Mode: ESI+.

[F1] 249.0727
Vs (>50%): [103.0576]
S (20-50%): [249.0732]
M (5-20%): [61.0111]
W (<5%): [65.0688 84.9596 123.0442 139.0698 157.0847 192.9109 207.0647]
Tentative composition C11H14NaO5+. Another ion of the same compound would help confirm this. Much of the strong signal is not assigned to this ion. Elutes at 93 s.

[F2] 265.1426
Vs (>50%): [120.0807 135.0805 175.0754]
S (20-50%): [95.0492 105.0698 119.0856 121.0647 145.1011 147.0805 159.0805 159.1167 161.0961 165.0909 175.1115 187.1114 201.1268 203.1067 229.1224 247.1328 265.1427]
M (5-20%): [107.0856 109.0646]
Precursor loses H2O to 247.1328, 2 H2O to 229.1224, CH2O2 + H2O to 201.1268, C6H10O4 to 119.0856. Low-mass fragments fit 159.1167 C12H15+, 145.1011 C11H13+, 135.0805 C9H11O+, 121.0647 C8H9O+, 120.0807 C8H10N+, 119.0856 C9H11+, 109.0646 C7H9O+, 107.0856 C8H11+, 105.0698 C8H9+, 95.0492 C6H7O+. Commonly read as 120.0807 (phenylalanine immonium), though other structures fit. Elutes at 95 s.

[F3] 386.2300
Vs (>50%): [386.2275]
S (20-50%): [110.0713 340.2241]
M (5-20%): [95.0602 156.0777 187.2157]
Precursor loses CH2O2 to 340.2241. Low-mass fragments fit 110.0713 C5H8N3+, 95.0602 C5H7N2+. Commonly read as 110.0713 (histidine immonium), though other structures fit. Elutes at 95 s.

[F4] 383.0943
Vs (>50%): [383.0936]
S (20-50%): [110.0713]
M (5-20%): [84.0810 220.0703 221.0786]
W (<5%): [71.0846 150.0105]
Low-mass fragments fit 110.0713 C5H8N3+, 84.0810 C5H10N+. Commonly read as 110.0713 (histidine immonium), 84.0810 (lysine or pipecolate immonium), though other structures fit. Elutes at 97 s.

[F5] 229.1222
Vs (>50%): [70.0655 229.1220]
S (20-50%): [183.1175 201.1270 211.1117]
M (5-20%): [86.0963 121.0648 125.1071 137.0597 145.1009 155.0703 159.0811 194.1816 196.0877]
Precursor loses H2O to 211.1117, CO to 201.1270, CH2O2 to 183.1175. Low-mass fragments fit 145.1009 C11H13+, 125.1071 C7H13N2+, 121.0648 C8H9O+, 86.0963 C5H12N+, 70.0655 C4H8N+. Commonly read as 86.0963 (leucine or isoleucine immonium), 70.0655 (proline immonium), though other structures fit. Elutes at 97 s.

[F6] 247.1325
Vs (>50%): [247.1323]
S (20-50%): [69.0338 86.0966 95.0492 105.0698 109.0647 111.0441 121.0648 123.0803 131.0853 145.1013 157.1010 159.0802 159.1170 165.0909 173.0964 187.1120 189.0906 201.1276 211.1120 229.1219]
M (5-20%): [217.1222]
Precursor loses H2O to 229.1219, 2 H2O to 211.1120, CH2O2 to 201.1276, C2H4O2 to 187.1120. Low-mass fragments fit 159.1170 C12H15+, 157.1010 C12H13+, 145.1013 C11H13+, 131.0853 C10H11+, 123.0803 C8H11O+, 121.0648 C8H9O+, 111.0441 C6H7O2+, 109.0647 C7H9O+, 105.0698 C8H9+, 95.0492 C6H7O+, 86.0966 C5H12N+, 69.0338 C4H5O+. Commonly read as 86.0966 (leucine or isoleucine immonium), though other structures fit. Elutes at 97 s.

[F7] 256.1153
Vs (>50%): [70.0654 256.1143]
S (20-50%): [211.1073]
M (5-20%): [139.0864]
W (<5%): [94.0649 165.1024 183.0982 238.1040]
Tentative composition C10H19NNaO5+. Elutes at 98 s.
Annotated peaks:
  256.1143 = precursor
  70.0654 = C4H8N+

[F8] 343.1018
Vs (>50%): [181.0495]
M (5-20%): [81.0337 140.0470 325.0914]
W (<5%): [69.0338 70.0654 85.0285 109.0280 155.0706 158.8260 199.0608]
[M+H-H2O]+ of C15H20O10; a weak lead is COc1cc(C(=O)OCC2OC(O)C(O)C(O)C2O)cc(OC)c1O or something close to it. Likely class: Tannins. Elutes at 98 s.
Annotated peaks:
  325.0914 = C15H17O8+ (loss of H2O)
  199.0608 = C9H11O5+
  181.0495 = C9H9O4+
  85.0285 = C4H5O2+
  81.0337 = C5H5O+
  69.0338 = C4H5O+
Ranked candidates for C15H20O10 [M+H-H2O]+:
  COc1cc(C(=O)OCC2OC(O)C(O)C(O)C2O)cc(OC)c1O (0.59)
  Benzoic acid + 1O, 2MeO, O-Hex, COc1cc(C(=O)OC2OC(CO)C(O)C(O)C2O)cc(OC)c1O (0.05)
  other (0.36)

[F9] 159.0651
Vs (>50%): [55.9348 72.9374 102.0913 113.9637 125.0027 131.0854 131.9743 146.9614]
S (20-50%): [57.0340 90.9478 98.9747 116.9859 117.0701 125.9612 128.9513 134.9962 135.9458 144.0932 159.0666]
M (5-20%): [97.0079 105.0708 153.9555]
Tentative composition C7H11O4+. Another ion of the same compound would help confirm this. Much of the strong signal is not assigned to this ion. Elutes at 98 s.

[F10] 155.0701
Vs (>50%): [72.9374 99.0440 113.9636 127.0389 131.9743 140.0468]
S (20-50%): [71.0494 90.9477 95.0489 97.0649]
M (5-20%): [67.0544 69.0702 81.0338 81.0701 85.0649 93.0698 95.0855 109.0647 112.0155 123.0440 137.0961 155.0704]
Ion C8H11O3+, likely [M+H]+ of C8H10O3; structure open. Elutes at 101 s.
Annotated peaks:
  155.0704 = precursor
  140.0468 = C7H8O3+•
  127.0389 = C6H7O3+ (loss of C2H4)
  123.0440 = C7H7O2+ (loss of CH4O)
  112.0155 = C5H4O3+•
  109.0647 = C7H9O+ (loss of CH2O2)
  99.0440 = C5H7O2+ (loss of C3H4O)
  97.0649 = C6H9O+ (loss of C2H2O2)
  95.0489 = C6H7O+ (loss of C2H4O2)
  93.0698 = C7H9+ (loss of CH2O3)
  85.0649 = C5H9O+ (loss of C3H2O2)
  81.0701 = C6H9+ (loss of C2H2O3)
  81.0338 = C5H5O+ (loss of C3H6O2)
  71.0494 = C4H7O+ (loss of C4H4O2)
  69.0702 = C5H9+ (loss of C3H2O3)
  67.0544 = C5H7+ (loss of C3H4O3)

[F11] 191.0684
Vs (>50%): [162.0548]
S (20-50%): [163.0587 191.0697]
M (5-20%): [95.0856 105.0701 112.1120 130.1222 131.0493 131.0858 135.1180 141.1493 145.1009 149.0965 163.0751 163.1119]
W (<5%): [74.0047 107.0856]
Low-mass fragments fit 105.0701 C8H9+, 95.0856 C7H11+. Elutes at 101 s.

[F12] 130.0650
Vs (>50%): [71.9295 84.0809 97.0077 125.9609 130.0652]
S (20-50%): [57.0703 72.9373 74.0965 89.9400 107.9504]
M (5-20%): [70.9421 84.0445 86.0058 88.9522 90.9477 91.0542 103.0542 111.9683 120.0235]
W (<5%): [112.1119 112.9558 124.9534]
Tentative composition C9H8N+. Much of the strong signal is not assigned to this ion. Elutes at 104 s.

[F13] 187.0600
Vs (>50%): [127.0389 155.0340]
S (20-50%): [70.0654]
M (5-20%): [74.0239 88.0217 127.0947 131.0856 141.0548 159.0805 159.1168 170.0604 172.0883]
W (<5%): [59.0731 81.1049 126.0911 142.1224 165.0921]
Precursor loses CH4O to 155.0340, CH2O2 to 141.0548, C2H4O2 to 127.0389. Low-mass fragments fit 155.0340 C7H7O4+, 141.0548 C7H9O3+, 127.0389 C6H7O3+. Elutes at 104 s.

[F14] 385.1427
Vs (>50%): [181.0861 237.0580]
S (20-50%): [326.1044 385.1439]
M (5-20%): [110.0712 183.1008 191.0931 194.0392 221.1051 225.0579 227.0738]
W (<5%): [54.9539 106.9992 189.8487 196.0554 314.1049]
Ion C17H25N2O6S+, likely [M+H]+ of C17H24N2O6S; structure open. Elutes at 105 s.
Annotated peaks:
  385.1439 = precursor
  314.1049 = C14H20NO5S+ (loss of C3H5NO)
  237.0580 = C12H13O3S+
  227.0738 = C11H15O3S+
  225.0579 = C11H13O3S+
  183.1008 = C10H15O3+
  181.0861 = C10H13O3+

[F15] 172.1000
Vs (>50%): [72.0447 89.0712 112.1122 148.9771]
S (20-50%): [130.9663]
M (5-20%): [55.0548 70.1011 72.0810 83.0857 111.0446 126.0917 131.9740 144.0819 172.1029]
No confident match or formula. Elutes at 105 s.

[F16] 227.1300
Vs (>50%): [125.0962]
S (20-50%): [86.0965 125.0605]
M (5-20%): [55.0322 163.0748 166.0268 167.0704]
Low-mass fragments fit 86.0965 C5H12N+. Commonly read as 86.0965 (leucine or isoleucine immonium), though other structures fit. Elutes at 106 s.

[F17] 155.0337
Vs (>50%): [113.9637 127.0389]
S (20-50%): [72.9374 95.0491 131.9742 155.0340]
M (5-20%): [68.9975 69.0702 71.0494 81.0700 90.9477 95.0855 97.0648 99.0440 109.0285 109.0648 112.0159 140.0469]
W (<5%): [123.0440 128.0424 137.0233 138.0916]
Ion C7H7O4+, likely [M+H]+ of C7H6O4; structure open. Elutes at 106 s.

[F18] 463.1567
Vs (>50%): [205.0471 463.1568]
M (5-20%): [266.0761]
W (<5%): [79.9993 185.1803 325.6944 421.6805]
Tentative composition C21H28NaO10+. Elutes at 108 s.
Annotated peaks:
  463.1568 = precursor
  266.0761 = C11H15NaO6+•
  205.0471 = C9H10NaO4+

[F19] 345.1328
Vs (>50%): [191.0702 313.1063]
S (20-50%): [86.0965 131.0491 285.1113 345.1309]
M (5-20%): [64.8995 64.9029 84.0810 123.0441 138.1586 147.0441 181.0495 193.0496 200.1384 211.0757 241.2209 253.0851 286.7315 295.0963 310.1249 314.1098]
Precursor loses CH4O to 313.1063, C2H4O2 to 285.1113. Low-mass fragments fit 123.0441 C7H7O2+, 86.0965 C5H12N+, 84.0810 C5H10N+. Commonly read as 86.0965 (leucine or isoleucine immonium), though other structures fit. Elutes at 108 s.

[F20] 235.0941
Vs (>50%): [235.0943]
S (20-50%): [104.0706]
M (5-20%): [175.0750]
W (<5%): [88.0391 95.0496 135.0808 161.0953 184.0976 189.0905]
Low-mass fragments fit 135.0808 C9H11O+, 104.0706 C4H10NO2+, 95.0496 C6H7O+, 88.0391 C3H6NO2+. Elutes at 108 s.

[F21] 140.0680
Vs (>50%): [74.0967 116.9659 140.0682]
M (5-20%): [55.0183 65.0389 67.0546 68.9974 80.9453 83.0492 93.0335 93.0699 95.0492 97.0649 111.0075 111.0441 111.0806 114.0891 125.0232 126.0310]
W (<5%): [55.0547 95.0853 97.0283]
Low-mass fragments fit 55.0547 C4H7+. Elutes at 111 s.

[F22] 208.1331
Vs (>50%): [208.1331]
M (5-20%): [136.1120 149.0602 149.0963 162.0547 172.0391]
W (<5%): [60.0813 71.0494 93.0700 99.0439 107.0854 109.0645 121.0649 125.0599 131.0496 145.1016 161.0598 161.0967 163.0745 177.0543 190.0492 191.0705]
Ion formula C12H18NO2+; adduct and structure open. Elutes at 112 s.
Annotated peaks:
  208.1331 = precursor
  163.0745 = C10H11O2+ (loss of C2H7N)
  161.0967 = C11H13O+ (loss of CH5NO)
  149.0963 = C10H13O+ (loss of C2H5NO)
  149.0602 = C9H9O2+ (loss of C3H9N)
  145.1016 = C11H13+ (loss of CH5NO2)
  136.1120 = C9H14N+ (loss of C3H4O2)
  131.0496 = C9H7O+ (loss of C3H11NO)
  125.0599 = C7H9O2+ (loss of C5H9N)
  121.0649 = C8H9O+ (loss of C4H9NO)
  109.0645 = C7H9O+ (loss of C5H9NO)
  107.0854 = C8H11+
  99.0439 = C5H7O2+
  93.0700 = C7H9+
  71.0494 = C4H7O+
  60.0813 = C3H10N+

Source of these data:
Organism: Homo sapiens
MS platform: Q Exactive
Study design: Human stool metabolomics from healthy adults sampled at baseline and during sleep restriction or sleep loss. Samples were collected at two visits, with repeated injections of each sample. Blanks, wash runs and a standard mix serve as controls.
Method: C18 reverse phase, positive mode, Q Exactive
Time: visit 1
Treatment: sleep restriction/sleep loss
Extract: ethanol-water (9:1)
Material: stool
Title: ONR Primary - Stool
